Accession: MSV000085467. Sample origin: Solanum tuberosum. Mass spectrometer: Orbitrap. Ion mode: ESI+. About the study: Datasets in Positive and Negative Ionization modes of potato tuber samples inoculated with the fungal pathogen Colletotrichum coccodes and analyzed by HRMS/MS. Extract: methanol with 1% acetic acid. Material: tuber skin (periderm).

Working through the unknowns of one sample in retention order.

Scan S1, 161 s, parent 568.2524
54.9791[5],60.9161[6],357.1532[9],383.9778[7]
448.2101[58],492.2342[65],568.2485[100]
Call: Ion formula probably C29H39NNaO9+.

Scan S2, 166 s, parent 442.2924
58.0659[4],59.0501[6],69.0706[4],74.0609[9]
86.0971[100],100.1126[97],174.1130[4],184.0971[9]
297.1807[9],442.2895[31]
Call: Ion formula probably C22H40N3O6+. Estimated probability 0.65.
Assigned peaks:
- 442.2895 = C22H40N3O6+ (precursor)
- 297.1807 = C15H25N2O4+ loss of C7H15NO2
- 184.0971 = C9H14NO3+
- 174.1130 = C8H16NO3+
- 100.1126 = C6H14N+
- 86.0971 = C5H12N+
- 74.0609 = C3H8NO+
- 69.0706 = C5H9+
- 59.0501 = C3H7O+
- 58.0659 = C3H8N+

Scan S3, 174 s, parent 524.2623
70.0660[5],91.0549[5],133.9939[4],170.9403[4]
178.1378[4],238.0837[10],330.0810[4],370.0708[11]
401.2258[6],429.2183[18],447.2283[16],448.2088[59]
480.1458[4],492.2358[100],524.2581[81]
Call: Precursor loses CH4O to 492.2358. By mass alone: 91.0549 C7H7+.

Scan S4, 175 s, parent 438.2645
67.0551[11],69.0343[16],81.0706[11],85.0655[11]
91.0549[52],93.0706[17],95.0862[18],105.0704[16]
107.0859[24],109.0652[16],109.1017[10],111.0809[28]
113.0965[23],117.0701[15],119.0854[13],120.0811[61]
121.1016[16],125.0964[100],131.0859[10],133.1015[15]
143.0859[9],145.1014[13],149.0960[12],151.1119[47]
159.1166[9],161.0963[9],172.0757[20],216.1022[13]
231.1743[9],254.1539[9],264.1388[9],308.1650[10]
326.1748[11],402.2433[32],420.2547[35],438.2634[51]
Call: Ion formula probably C27H36NO4+. Estimated probability 0.63.
Assigned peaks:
- 438.2634 = C27H36NO4+ (precursor)
- 420.2547 = C27H34NO3+ loss of H2O
- 402.2433 = C27H32NO2+ loss of 2 H2O
- 326.1748 = C20H24NO3+ loss of C7H12O
- 308.1650 = C20H22NO2+ loss of C7H14O2
- 264.1388 = C18H18NO+ loss of C9H18O3
- 254.1539 = C17H20NO+ loss of C10H16O3
- 231.1743 = C16H23O+
- 216.1022 = C13H14NO2+
- 172.0757 = C11H10NO+
- 161.0963 = C11H13O+
- 159.1166 = C12H15+
- 151.1119 = C10H15O+
- 149.0960 = C10H13O+
- 145.1014 = C11H13+
- 143.0859 = C11H11+
- 133.1015 = C10H13+
- 131.0859 = C10H11+
- 125.0964 = C8H13O+
- 121.1016 = C9H13+
- 120.0811 = C8H10N+
- 119.0854 = C9H11+
- 117.0701 = C9H9+
- 113.0965 = C7H13O+
- 111.0809 = C7H11O+
- 109.1017 = C8H13+
- 109.0652 = C7H9O+
- 107.0859 = C8H11+
- 105.0704 = C8H9+
- 95.0862 = C7H11+
- 93.0706 = C7H9+
- 91.0549 = C7H7+
- 85.0655 = C5H9O+
- 81.0706 = C6H9+
- 69.0343 = C4H5O+
- 67.0551 = C5H7+
Structure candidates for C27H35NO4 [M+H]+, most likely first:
- 0.38 CC12CCC3C(CCC4CC(O)CCC43C)C1CC(C1(O)C(=O)Nc3ccccc31)C2=O
- 0.62 other

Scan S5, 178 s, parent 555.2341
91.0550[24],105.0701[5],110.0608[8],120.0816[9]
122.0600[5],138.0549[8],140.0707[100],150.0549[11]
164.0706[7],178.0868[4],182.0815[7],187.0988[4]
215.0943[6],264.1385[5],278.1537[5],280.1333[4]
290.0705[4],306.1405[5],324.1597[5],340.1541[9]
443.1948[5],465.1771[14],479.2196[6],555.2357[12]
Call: By mass alone: 120.0816 C8H10N+, 91.0550 C7H7+. Often a marker: 91.0550 (benzyl or tropylium); isomers are possible.

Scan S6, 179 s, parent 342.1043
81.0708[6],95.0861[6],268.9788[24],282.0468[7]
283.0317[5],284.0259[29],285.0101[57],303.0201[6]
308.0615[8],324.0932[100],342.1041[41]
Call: Precursor loses H2O to 324.0932. By mass alone: 95.0861 C7H11+, 81.0708 C6H9+.

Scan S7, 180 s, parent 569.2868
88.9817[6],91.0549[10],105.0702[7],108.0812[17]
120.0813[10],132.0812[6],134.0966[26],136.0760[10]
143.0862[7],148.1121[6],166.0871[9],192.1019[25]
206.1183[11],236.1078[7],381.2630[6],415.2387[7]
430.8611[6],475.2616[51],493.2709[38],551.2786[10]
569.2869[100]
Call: Precursor loses H2O to 551.2786. By mass alone: 148.1121 C10H14N+, 143.0862 C11H11+, 134.0966 C9H12N+, 132.0812 C9H10N+, 120.0813 C8H10N+, 108.0812 C7H10N+, 105.0702 C8H9+, 91.0549 C7H7+. Often a marker: 120.0813 (phenylalanine immonium), 91.0549 (benzyl or tropylium); isomers are possible. Candidate ion formulas, none certain: C31H41N2O8+, score 0.31.

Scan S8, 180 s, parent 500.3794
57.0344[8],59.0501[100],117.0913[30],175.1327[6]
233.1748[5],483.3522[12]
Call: Likely PPG (8), CC(O)COC(C)COC(C)COC(C)COC(C)COC(C)COC(C)COC(C)CO (C24H50O9, [M+NH4]+). Likely class: Organooxygen compounds. Estimated probability 0.71.
Assigned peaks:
- 483.3522 = C24H51O9+ loss of NH3
- 233.1748 = C12H25O4+
- 175.1327 = C9H19O3+
- 117.0913 = C6H13O2+
- 59.0501 = C3H7O+
- 57.0344 = C3H5O+
Structure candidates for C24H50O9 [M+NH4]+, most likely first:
- 0.71 PPG (8), CC(O)COC(C)COC(C)COC(C)COC(C)COC(C)COC(C)COC(C)CO
- 0.06 CC(O)COC(C)COC(C)COC(C)COCC(C)OCC(C)OCC(C)OCC(C)O
- 0.23 other

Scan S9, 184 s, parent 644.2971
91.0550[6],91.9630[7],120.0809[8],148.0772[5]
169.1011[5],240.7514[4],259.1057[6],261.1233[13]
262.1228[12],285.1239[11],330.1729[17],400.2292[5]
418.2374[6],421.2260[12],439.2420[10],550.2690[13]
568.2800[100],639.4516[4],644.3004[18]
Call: By mass alone: 120.0809 C8H10N+, 91.0550 C7H7+.

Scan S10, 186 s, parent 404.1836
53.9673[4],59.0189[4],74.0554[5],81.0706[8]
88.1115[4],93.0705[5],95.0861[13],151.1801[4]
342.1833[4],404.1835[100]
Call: Ion formula probably C23H27NNaO4+. This ion alone may not settle the call. Estimated probability 0.79.
Assigned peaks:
- 404.1835 = C23H27NNaO4+ (precursor)
- 342.1833 = C22H25NNaO+ loss of CH2O3
- 95.0861 = C7H11+
- 93.0705 = C7H9+
- 88.1115 = C5H14N+
- 81.0706 = C6H9+

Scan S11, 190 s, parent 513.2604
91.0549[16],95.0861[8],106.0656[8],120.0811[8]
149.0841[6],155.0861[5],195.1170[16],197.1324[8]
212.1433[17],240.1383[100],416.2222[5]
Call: Likely formula C28H33NO7 ([M+NH4]+, ion C28H37N2O7+). Estimated probability 0.85.
Assigned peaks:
- 416.2222 = C27H30NO3+ loss of CH7NO4
- 240.1383 = C16H18NO+
- 212.1433 = C15H18N+
- 197.1324 = C15H17+
- 195.1170 = C15H15+
- 155.0861 = C12H11+
- 120.0811 = C8H10N+
- 106.0656 = C7H8N+
- 95.0861 = C7H11+
- 91.0549 = C7H7+
Structure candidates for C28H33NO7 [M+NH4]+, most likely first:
- 0.30 Cytochalasine, CC1CC=CC2C3OC3(C)C(C)C3C(Cc4ccccc4)NC(=O)C23OC(=O)OC=CC(C)(O)C1=O
- 0.21 CC1=C(C)C2C(Cc3ccccc3)NC(=O)C23OC(=O)OC=CC(C)(O)C(=O)C(C)CC=CC3C1O
- 0.49 other

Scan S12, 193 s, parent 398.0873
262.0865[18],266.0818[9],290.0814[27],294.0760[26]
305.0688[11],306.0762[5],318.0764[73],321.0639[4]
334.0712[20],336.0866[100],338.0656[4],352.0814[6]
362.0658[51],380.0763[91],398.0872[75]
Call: Likely formula C20H15NO8 ([M+H]+, ion C20H16NO8+). Estimated probability 0.87.
Assigned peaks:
- 398.0872 = C20H16NO8+ (precursor)
- 380.0763 = C20H14NO7+ loss of H2O
- 362.0658 = C20H12NO6+ loss of 2 H2O
- 352.0814 = C19H14NO6+ loss of CH2O2
- 338.0656 = C18H12NO6+ loss of C2H4O2
- 336.0866 = C19H14NO5+ loss of CH2O3
- 334.0712 = C19H12NO5+ loss of CH2O2 + H2O
- 318.0764 = C19H12NO4+ loss of CH4O4
- 306.0762 = C18H12NO4+ loss of C2H4O4
- 294.0760 = C17H12NO4+ loss of C3H4O4
- 290.0814 = C18H12NO3+ loss of C2H4O5
- 266.0818 = C16H12NO3+ loss of C4H4O5
- 262.0865 = C17H12NO2+ loss of C3H4O6

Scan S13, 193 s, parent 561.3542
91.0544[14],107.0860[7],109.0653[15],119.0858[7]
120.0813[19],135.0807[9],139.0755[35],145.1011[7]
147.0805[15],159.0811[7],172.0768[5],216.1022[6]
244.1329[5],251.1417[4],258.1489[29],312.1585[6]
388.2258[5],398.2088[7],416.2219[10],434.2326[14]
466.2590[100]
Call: Likely formula C31H45NO7 ([M+NH4]+, ion C31H49N2O7+). Estimated probability 0.78.
Assigned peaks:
- 466.2590 = C28H36NO5+ loss of C3H13NO2
- 434.2326 = C24H34O7+•
- 312.1585 = C19H22NO3+
- 258.1489 = C16H20NO2+
- 244.1329 = C15H18NO2+
- 216.1022 = C13H14NO2+
- 172.0768 = C11H10NO+
- 159.0811 = C11H11O+
- 147.0805 = C10H11O+
- 145.1011 = C11H13+
- 139.0755 = C8H11O2+
- 135.0807 = C9H11O+
- 120.0813 = C8H10N+
- 119.0858 = C9H11+
- 109.0653 = C7H9O+
- 107.0860 = C8H11+
- 91.0544 = C7H7+

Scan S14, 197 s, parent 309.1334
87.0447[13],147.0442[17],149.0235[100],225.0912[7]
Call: Likely formula C16H20O6 ([M+H]+, ion C16H21O6+). Likely class: Benzene and substituted derivatives. Estimated probability 0.87.
Assigned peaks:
- 225.0912 = C15H13O2+ loss of CH8O4
- 149.0235 = C8H5O3+ loss of C8H16O3
- 147.0442 = C9H7O2+ loss of C7H14O4
- 87.0447 = C4H7O2+

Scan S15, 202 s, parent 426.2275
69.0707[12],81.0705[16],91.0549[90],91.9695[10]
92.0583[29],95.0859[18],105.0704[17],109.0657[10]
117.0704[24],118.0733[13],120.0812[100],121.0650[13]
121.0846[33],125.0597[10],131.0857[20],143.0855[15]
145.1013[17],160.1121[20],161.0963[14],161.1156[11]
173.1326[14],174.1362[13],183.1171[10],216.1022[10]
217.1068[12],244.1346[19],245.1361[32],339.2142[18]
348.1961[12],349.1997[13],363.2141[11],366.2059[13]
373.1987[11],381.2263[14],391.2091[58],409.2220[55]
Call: Ion formula probably C25H32NO5+. Likely class: Isoindoles and derivatives. Estimated probability 0.58.
Assigned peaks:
- 366.2059 = C23H28NO3+ loss of C2H4O2
- 349.1997 = C20H29O5+ loss of C5H3N
- 348.1961 = C23H26NO2+ loss of C2H6O3
- 244.1346 = C15H18NO2+ loss of C10H14O3
- 217.1068 = C10H17O5+
- 216.1022 = C13H14NO2+
- 183.1171 = C14H15+
- 173.1326 = C13H17+
- 161.0963 = C11H13O+
- 160.1121 = C11H14N+
- 145.1013 = C11H13+
- 143.0855 = C11H11+
- 131.0857 = C10H11+
- 125.0597 = C7H9O2+
- 121.0650 = C8H9O+
- 120.0812 = C8H10N+
- 117.0704 = C9H9+
- 109.0657 = C7H9O+
- 105.0704 = C8H9+
- 95.0859 = C7H11+
- 91.0549 = C7H7+
- 81.0705 = C6H9+
- 69.0707 = C5H9+

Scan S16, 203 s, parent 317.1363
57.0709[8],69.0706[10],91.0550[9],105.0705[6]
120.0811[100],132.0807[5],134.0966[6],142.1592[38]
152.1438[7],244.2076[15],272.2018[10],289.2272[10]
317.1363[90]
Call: By mass alone: 152.1438 C10H18N+, 142.1592 C9H20N+, 134.0966 C9H12N+, 120.0811 C8H10N+, 105.0705 C8H9+, 91.0550 C7H7+, 69.0706 C5H9+, 57.0709 C4H9+. Often a marker: 120.0811 (phenylalanine immonium); isomers are possible. Candidate ion formulas, none certain: C13H21N2O7+, score 0.08.
